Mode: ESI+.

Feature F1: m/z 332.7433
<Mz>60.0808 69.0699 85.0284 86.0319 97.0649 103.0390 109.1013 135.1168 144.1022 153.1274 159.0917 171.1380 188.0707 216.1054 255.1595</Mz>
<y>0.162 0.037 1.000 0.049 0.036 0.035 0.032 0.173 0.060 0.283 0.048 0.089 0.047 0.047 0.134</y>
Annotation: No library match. Formula: undetermined. By mass alone: 85.0284 C4H5O2+, 60.0808 C3H10N+. Possible markers: 85.0284 (the acylcarnitine marker). Retention 6.8 min. Collision energy 35.

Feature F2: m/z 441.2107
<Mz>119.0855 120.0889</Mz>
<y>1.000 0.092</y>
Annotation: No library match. Candidate ion formulas, none certain: C21H30N4NaO5+ (score 0.38, explains 100%). By mass alone: 119.0855 C9H11+. The spectrum may be mixed. Retention 7.5 min. Collision energy 35.

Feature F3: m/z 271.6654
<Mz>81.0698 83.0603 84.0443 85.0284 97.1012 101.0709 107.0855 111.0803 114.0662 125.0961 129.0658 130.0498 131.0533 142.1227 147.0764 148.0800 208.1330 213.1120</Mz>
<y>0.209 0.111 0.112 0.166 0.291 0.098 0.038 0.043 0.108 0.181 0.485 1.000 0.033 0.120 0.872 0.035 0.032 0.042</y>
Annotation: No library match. Formula: undetermined. Retention 6.6 min. Collision energy 35.

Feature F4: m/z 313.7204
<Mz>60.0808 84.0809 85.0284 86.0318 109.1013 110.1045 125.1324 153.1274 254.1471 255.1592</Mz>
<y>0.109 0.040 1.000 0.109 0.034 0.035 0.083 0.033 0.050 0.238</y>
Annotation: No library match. Formula: undetermined. By mass alone: 85.0284 C4H5O2+, 60.0808 C3H10N+. Possible markers: 85.0284 (the acylcarnitine marker). Retention 7.1 min. Collision energy 35.

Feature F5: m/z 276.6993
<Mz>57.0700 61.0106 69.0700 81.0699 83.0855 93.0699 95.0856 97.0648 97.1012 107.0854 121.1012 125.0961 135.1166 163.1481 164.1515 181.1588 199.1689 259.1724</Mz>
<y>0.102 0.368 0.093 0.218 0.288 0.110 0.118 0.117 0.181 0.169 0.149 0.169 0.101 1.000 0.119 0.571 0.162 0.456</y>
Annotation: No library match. Formula: undetermined. By mass alone: 69.0700 C5H9+, 57.0700 C4H9+. Retention 7.5 min. Collision energy 35.

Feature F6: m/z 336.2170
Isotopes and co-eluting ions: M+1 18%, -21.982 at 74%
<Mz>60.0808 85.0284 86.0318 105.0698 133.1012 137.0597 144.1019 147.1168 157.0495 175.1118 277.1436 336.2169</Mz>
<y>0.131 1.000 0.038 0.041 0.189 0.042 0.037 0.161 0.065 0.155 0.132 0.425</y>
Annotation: A weak lead: CAR 12:4, C19H29NO4, [M+H]+. (p = 0.64). Retention 7.1 min. Collision energy 35.
Peak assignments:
  336.2169 = C19H30NO4+ (precursor)
  277.1436 = C16H21O4+ (C3H9N lost)
  175.1118 = C12H15O+ (C7H15NO3 lost)
  157.0495 = C7H9O4+ (C12H21N lost)
  147.1168 = C11H15+ (C8H15NO4 lost)
  137.0597 = C8H9O2+ (C11H21NO2 lost)
  133.1012 = C10H13+
  105.0698 = C8H9+
  85.0284 = C4H5O2+
  60.0808 = C3H10N+

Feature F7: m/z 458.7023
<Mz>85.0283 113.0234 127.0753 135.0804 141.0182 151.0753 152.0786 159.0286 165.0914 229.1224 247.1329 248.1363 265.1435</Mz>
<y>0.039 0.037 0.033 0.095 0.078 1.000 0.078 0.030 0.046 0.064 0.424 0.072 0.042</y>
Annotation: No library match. Formula: undetermined. By mass alone: 151.0753 C9H11O2+, 141.0182 C6H5O4+, 135.0804 C9H11O+. Retention 6.9 min. Collision energy 35.

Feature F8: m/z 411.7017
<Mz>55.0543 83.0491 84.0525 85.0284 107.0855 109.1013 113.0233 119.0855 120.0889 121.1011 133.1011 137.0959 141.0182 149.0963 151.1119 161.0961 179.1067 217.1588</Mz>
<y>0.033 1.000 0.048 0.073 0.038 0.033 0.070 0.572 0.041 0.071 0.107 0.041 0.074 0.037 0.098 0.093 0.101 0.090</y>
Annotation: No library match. Formula: undetermined. By mass alone: 151.1119 C10H15O+, 141.0182 C6H5O4+, 133.1011 C10H13+, 121.1011 C9H13+, 119.0855 C9H11+, 113.0233 C5H5O3+, 85.0284 C4H5O2+, 83.0491 C5H7O+. Retention 7.3 min. Collision energy 35.

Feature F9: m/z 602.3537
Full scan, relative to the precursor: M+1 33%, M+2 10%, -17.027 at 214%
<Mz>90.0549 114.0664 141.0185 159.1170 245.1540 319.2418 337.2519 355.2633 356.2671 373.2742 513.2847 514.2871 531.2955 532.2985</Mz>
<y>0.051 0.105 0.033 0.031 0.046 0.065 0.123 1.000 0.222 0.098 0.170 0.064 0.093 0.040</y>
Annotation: Ion formula C30H52NO11+; adduct and structure open. Much of the strong signal is not assigned to this ion. Retention 7.5 min. Collision energy 35.

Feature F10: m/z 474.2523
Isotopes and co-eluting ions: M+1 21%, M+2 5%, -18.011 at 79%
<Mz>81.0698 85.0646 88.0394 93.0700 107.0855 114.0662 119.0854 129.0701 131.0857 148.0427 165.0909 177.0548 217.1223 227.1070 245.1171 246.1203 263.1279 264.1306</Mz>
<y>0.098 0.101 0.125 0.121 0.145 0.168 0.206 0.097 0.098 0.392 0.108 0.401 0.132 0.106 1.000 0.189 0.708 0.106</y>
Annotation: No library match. Formula: undetermined. By mass alone: 131.0857 C10H11+, 129.0701 C10H9+, 119.0854 C9H11+, 114.0662 C4H8N3O+, 107.0855 C8H11+, 93.0700 C7H9+, 88.0394 C3H6NO2+, 85.0646 C5H9O+, 81.0698 C6H9+. Retention 6.5 min. Collision energy 35.

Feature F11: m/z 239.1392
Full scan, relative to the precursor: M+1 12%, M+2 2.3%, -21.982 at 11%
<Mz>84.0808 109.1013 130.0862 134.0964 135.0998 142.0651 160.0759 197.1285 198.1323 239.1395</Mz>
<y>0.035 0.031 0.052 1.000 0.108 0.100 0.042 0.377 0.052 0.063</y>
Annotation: Ion formula C12H19N2O3+; adduct and structure open. Class: Carboxylic acids and derivatives. This scan alone may not settle the call. (p = 0.97). Retention 6.6 min. Collision energy 35.
Peak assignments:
  239.1395 = C12H19N2O3+ (precursor)
  197.1285 = C10H17N2O2+ (C2H2O lost)
  160.0759 = C10H10NO+ (C2H9NO2 lost)
  142.0651 = C10H8N+ (C2H11NO3 lost)
  134.0964 = C9H12N+ (C3H7NO3 lost)
  130.0862 = C6H12NO2+ (C6H7NO lost)

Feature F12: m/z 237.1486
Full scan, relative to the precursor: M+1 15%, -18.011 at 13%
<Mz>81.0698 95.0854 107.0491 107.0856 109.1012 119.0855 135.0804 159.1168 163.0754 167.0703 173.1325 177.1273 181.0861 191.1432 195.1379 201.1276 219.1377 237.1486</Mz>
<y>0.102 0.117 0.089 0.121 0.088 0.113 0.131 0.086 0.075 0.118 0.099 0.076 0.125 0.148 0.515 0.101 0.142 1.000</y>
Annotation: Ion formula C14H21O3+; adduct and structure open. This scan alone may not settle the call. (p = 0.97). Retention 7.5 min. Collision energy 35.
Peak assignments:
  237.1486 = C14H21O3+ (precursor)
  219.1377 = C14H19O2+ (H2O lost)
  201.1276 = C14H17O+ (2 H2O lost)
  195.1379 = C12H19O2+ (C2H2O lost)
  191.1432 = C13H19O+ (CH2O2 lost)
  181.0861 = C10H13O3+ (C4H8 lost)
  177.1273 = C12H17O+ (C2H4O2 lost)
  173.1325 = C13H17+ (CH2O2 + H2O lost)
  167.0703 = C9H11O3+ (C5H10 lost)
  163.0754 = C10H11O2+ (C4H10O lost)
  159.1168 = C12H15+ (C2H6O3 lost)
  135.0804 = C9H11O+ (C5H10O2 lost)
  119.0855 = C9H11+ (C5H10O3 lost)
  109.1012 = C8H13+ (C6H8O3 lost)
  107.0856 = C8H11+ (C6H10O3 lost)
  107.0491 = C7H7O+ (C7H14O2 lost)
  95.0854 = C7H11+ (C7H10O3 lost)
  81.0698 = C6H9+ (C8H12O3 lost)

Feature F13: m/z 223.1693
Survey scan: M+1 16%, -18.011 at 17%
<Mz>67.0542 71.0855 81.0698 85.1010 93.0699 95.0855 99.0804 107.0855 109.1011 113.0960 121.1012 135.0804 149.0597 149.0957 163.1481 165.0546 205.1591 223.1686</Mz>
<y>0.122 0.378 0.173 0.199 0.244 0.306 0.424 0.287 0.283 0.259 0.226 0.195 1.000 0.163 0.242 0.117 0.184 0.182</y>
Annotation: Ion formula C14H23O2+; adduct and structure open. (p = 0.99). Retention 7.1 min. Collision energy 35.
Peak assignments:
  223.1686 = C14H23O2+ (precursor)
  205.1591 = C14H21O+ (H2O lost)
  163.1481 = C12H19+ (C2H4O2 lost)
  149.0957 = C10H13O+ (C4H10O lost)
  135.0804 = C9H11O+ (C5H12O lost)
  121.1012 = C9H13+ (C5H10O2 lost)
  113.0960 = C7H13O+ (C7H10O lost)
  109.1011 = C8H13+ (C6H10O2 lost)
  107.0855 = C8H11+ (C6H12O2 lost)
  99.0804 = C6H11O+ (C8H12O lost)
  95.0855 = C7H11+ (C7H12O2 lost)
  93.0699 = C7H9+ (C7H14O2 lost)
  85.1010 = C6H13+ (C8H10O2 lost)
  81.0698 = C6H9+ (C8H14O2 lost)
  71.0855 = C5H11+ (C9H12O2 lost)
  67.0542 = C5H7+ (C9H16O2 lost)

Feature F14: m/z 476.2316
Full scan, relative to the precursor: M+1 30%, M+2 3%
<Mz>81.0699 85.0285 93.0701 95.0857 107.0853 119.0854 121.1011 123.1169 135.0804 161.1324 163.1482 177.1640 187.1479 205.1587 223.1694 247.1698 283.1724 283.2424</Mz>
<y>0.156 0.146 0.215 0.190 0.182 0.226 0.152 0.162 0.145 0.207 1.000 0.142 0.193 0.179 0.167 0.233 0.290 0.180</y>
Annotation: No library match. Candidate ion formulas, none certain: C22H38NO8S+ (score 0.65, explains 100%). Assuming C22H38NO8S+: peaks explained: 283.2424 C21H31+, 283.1724 C16H27O2S+, 247.1698 C16H23O2+, 223.1694 C14H23O2+, 205.1587 C14H21O+, 187.1479 C14H19+, 177.1640 C13H21+, 163.1482 C12H19+, 161.1324 C12H17+, 135.0804 C9H11O+, 123.1169 C9H15+, 121.1011 C9H13+, 119.0854 C9H11+, 107.0853 C8H11+, 95.0857 C7H11+, 93.0701 C7H9+, 85.0285 C4H5O2+, 81.0699 C6H9+. Retention 7.5 min. Collision energy 35.

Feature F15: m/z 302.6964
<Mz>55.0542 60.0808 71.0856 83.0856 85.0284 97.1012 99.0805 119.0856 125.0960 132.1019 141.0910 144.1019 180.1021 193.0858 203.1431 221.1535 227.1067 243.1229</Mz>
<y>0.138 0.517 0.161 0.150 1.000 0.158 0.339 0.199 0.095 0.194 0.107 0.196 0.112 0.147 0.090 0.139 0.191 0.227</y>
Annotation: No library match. Formula: undetermined. By mass alone: 99.0805 C6H11O+, 97.1012 C7H13+, 85.0284 C4H5O2+, 83.0856 C6H11+, 71.0856 C5H11+, 60.0808 C3H10N+, 55.0542 C4H7+. Possible markers: 85.0284 (the acylcarnitine marker). Retention 6.6 min. Collision energy 35.

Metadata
Acquired on: Thermo Orbitrap Exploris 480
Run type: pooled QC
This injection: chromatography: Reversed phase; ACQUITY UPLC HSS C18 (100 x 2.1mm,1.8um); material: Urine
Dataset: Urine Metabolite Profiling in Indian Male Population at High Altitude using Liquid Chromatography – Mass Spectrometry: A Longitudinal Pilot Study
